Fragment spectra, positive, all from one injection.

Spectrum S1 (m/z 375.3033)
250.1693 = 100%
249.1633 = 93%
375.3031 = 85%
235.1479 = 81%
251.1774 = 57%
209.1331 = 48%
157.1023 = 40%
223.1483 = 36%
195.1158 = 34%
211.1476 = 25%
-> By mass alone: 157.1023 C12H13+. Elutes at 7.9 min.

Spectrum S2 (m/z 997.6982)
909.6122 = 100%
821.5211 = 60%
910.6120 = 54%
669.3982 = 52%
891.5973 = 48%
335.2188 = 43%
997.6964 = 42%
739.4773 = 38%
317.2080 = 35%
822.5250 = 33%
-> Best ion formula, uncertain: C61H99NaO7P+. This ion alone may not settle the call. Elutes at 9.2 min.
Peaks:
  335.2188: C18H32NaO4+
  669.3982: C39H58O7P+
  739.4773: C44H68O7P+
  909.6122: C56H87NaO6P+ (C5H12O lost)
  997.6964: C61H99NaO7P+ precursor

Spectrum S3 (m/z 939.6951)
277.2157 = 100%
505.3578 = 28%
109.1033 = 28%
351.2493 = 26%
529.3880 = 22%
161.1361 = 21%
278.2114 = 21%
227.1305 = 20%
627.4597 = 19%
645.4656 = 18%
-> Unassigned. Elutes at 9.2 min.

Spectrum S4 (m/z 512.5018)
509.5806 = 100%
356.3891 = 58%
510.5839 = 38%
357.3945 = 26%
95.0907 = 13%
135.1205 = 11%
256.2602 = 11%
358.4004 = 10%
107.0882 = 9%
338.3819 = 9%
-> Best ion formula, uncertain: C32H66NO3+. Some main peaks are unassigned, so the spectrum may be mixed. Elutes at 9.4 min.

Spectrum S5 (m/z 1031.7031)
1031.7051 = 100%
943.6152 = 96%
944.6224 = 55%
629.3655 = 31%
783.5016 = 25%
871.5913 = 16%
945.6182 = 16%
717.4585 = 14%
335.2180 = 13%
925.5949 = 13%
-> Best ion formula, uncertain: C61H101NaO9P+. This ion alone may not settle the call. Elutes at 8.8 min.

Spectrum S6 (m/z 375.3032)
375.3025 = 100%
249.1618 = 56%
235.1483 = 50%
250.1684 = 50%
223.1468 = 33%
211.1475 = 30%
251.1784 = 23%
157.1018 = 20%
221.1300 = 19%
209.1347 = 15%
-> By mass alone: 157.1018 C12H13+. Elutes at 8.0 min.

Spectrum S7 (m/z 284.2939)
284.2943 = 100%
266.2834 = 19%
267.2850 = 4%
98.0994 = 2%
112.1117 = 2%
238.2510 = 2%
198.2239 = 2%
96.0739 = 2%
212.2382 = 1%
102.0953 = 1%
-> C18H38NO+; most likely C18H37NO as [M+H]+. No structure assigned. Elutes at 8.4 min.

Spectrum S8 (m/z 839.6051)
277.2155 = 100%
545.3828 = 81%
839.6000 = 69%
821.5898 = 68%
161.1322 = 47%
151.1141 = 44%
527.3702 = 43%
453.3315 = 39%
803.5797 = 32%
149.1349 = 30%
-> Unknown. Elutes at 9.2 min.

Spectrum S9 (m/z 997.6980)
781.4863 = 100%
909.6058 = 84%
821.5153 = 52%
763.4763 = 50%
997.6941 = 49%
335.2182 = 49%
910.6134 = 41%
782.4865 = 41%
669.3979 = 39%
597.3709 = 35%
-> Best ion formula, uncertain: C61H99NaO7P+. This ion alone may not settle the call. Elutes at 9.2 min.

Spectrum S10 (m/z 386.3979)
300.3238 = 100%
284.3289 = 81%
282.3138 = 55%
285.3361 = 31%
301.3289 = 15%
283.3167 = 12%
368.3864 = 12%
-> Best ion formula, uncertain: C24H52NO2+. This ion alone may not settle the call. Elutes at 9.4 min.

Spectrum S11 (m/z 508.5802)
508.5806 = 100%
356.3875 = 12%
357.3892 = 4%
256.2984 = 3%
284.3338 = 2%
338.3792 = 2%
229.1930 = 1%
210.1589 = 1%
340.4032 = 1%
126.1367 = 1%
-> Composition C35H74N+; not identified further. This scan alone may not settle the call. Elutes at 9.4 min.

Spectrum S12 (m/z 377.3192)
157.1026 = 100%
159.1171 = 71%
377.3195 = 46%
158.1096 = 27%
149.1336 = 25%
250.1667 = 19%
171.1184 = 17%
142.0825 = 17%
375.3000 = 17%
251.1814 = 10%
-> Best ion formula, uncertain: C28H41+. This scan alone may not settle the call. Elutes at 8.0 min.
Peaks:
  149.1336: C11H17+
  157.1026: C12H13+
  158.1096: C12H14+•
  159.1171: C12H15+
  171.1184: C13H15+
  251.1814: C19H23+ (C9H18 lost)
  377.3195: C28H41+ precursor

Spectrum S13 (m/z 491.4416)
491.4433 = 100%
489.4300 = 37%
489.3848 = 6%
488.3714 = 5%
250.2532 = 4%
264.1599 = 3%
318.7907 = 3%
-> Best ion formula, uncertain: C30H60NaO3+. This scan alone may not settle the call. Elutes at 9.6 min.

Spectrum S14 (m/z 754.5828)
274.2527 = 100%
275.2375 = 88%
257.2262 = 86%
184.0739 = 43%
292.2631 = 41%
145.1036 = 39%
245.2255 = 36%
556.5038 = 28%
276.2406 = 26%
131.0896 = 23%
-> Unknown. Elutes at 8.5 min.

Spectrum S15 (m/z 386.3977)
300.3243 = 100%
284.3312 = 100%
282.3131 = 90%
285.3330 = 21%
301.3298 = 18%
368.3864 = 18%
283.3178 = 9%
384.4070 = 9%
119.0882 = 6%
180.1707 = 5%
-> Best ion formula, uncertain: C24H52NO2+. This ion alone may not settle the call. Elutes at 9.5 min.

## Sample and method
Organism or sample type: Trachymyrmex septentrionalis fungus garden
MS platform: maXis
Study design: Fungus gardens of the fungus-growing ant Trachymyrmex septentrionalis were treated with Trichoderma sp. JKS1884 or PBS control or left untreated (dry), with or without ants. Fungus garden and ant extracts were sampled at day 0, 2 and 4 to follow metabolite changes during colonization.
Time: day 2
Extract: dichloromethane:methanol 2:1
Material: fungus garden
Treatment: PBS control
Project: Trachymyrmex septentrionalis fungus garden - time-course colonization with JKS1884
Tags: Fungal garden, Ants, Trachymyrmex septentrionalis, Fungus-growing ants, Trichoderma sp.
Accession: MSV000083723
